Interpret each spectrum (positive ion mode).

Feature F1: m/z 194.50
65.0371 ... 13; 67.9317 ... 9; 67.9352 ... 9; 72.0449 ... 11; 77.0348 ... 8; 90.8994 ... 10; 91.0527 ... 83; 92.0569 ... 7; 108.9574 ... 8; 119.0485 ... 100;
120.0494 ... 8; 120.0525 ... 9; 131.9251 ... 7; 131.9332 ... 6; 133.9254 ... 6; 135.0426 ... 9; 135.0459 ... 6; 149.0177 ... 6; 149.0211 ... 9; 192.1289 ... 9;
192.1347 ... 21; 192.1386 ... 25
No annotation. tR 556 s.

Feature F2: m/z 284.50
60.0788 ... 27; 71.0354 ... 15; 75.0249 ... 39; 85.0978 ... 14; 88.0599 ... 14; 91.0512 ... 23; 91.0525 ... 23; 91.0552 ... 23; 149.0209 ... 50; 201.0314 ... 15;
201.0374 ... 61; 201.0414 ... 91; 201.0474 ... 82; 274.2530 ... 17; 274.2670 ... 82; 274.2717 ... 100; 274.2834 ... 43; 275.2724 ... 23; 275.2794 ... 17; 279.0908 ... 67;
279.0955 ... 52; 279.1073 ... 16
Not annotated. tR 558 s.

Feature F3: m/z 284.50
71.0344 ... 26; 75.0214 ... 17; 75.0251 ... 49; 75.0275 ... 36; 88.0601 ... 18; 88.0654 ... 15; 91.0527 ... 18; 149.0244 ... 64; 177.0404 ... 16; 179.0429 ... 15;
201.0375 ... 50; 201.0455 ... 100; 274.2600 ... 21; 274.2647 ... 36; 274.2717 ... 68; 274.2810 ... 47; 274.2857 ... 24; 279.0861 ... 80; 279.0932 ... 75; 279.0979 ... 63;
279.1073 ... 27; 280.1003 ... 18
Not annotated. tR 559 s.

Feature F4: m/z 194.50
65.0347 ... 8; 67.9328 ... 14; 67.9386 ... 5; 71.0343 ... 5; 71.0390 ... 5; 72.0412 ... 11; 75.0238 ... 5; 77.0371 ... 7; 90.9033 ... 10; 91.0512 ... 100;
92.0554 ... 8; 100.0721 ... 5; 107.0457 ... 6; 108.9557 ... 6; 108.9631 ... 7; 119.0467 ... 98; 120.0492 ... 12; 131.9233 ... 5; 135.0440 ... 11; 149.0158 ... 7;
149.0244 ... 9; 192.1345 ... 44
Not annotated. tR 560 s.

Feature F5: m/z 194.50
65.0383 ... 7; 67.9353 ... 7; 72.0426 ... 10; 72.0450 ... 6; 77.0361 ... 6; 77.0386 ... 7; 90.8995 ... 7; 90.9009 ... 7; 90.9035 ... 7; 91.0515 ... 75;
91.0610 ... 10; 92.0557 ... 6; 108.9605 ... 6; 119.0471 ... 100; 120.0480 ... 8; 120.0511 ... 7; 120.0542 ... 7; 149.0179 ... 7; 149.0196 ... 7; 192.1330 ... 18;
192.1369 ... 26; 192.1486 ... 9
Unknown. tR 565 s.

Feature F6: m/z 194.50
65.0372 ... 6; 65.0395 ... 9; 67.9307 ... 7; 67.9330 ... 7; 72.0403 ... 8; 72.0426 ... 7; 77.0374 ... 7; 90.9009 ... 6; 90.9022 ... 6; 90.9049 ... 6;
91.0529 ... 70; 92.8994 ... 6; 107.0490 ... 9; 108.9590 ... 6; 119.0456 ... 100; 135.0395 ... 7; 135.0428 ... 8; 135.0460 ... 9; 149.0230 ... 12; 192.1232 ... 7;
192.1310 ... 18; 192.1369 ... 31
Not annotated. tR 567 s.

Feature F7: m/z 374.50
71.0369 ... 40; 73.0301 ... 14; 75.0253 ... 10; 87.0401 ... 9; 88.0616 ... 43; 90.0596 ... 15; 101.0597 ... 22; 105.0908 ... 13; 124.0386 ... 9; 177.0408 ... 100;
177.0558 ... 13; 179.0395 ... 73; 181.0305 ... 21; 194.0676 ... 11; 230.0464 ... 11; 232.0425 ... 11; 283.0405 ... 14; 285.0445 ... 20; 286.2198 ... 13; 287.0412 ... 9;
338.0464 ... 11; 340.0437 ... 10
Fragments with one fitting formula: 105.0908 C5H13O2+, 101.0597 C5H9O2+. tR 567 s.

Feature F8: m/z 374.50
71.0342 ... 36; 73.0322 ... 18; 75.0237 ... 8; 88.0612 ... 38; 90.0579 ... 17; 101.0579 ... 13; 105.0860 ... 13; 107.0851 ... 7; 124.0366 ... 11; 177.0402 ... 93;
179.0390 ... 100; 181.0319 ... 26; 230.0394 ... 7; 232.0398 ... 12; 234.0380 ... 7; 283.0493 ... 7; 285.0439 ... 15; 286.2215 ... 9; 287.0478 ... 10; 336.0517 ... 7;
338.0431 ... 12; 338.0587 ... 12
Unassigned. tR 568 s.

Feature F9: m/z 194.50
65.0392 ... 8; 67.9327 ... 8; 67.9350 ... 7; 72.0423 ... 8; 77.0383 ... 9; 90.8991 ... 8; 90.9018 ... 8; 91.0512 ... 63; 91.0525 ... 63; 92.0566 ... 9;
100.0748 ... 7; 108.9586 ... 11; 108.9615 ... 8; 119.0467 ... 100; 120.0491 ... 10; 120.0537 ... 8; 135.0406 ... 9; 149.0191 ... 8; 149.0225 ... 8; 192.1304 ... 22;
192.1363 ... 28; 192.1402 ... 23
Unknown. tR 568 s.

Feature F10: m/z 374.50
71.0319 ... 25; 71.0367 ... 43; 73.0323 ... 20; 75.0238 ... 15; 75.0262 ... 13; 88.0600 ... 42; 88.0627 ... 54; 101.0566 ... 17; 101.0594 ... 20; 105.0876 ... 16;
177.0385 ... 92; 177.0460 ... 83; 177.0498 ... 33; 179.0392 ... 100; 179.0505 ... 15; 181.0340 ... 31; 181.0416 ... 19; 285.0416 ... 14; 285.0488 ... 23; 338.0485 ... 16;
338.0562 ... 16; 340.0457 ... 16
Fragments with one fitting formula: 101.0594 C5H9O2+. tR 569 s.

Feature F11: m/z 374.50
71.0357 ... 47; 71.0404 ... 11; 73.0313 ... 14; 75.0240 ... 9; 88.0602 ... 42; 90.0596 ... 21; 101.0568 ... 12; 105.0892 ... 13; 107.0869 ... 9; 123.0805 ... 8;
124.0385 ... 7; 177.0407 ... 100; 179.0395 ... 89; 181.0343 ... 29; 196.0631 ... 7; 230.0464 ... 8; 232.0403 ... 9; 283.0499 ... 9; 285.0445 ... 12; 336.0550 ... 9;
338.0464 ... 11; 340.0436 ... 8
Fragments with one fitting formula: 123.0805 C8H11O+. tR 571 s.

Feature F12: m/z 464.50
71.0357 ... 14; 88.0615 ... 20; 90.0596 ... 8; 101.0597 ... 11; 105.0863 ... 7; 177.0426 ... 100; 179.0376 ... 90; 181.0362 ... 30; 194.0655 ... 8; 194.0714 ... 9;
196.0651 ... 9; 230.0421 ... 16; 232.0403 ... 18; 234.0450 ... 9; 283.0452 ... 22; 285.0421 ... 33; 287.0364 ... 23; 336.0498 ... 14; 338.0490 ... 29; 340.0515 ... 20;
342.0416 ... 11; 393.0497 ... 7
Fragments with one fitting formula: 101.0597 C5H9O2+. tR 571 s.

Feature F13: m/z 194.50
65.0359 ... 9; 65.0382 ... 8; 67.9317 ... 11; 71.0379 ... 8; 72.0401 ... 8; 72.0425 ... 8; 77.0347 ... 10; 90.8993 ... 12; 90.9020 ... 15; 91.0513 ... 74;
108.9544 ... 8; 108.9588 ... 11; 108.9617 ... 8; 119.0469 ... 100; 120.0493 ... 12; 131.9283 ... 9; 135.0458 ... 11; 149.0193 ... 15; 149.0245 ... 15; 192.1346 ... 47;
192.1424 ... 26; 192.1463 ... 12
Not annotated. tR 572 s.

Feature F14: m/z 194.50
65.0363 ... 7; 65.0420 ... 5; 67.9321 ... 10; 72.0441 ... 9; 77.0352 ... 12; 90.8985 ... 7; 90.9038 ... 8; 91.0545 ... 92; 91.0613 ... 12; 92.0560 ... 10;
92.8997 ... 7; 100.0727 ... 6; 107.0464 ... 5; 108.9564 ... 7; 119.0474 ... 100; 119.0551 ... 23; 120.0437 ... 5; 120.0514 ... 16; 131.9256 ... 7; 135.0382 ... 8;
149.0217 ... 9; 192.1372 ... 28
Unknown. tR 574 s.

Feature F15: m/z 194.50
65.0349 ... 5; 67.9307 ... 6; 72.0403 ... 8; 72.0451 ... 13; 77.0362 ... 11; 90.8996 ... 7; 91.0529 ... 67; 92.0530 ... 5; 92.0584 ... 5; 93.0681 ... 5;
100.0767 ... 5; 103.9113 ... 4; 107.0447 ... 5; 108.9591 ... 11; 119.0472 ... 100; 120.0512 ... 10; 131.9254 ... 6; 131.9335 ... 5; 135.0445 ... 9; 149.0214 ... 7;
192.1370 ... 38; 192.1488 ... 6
No annotation. tR 576 s.

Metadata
Study organism: Water
Material: drinking water passive sampler extract
Method: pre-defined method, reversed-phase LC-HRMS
